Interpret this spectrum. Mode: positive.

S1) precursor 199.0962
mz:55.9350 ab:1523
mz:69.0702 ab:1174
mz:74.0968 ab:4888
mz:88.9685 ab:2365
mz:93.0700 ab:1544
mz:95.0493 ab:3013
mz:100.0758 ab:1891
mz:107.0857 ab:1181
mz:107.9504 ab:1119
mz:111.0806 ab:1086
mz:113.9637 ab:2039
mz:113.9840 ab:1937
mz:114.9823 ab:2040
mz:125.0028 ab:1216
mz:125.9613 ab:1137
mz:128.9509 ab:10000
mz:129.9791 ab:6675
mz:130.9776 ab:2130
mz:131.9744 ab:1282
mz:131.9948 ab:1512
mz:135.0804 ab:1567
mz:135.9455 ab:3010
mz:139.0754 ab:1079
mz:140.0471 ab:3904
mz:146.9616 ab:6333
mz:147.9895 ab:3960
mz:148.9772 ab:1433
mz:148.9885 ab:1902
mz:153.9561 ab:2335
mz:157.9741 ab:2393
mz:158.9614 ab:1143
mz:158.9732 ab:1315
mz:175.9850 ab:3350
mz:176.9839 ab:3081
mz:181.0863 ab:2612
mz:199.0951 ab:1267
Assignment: Likely formula C10H14O4 ([M+H]+, ion C10H15O4+). Much of the strong signal is not assigned to this ion. Retention time: 32 s.

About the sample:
Sample origin: Homo sapiens
Mass spectrometer: Q Exactive
Sample metadata: material: vagina; method: C18 positive ESI, Q Exactive; clinical group: healthy; extract: ethanol-water (9:1)
Project: Amerindians UrbanizationGradient
Repository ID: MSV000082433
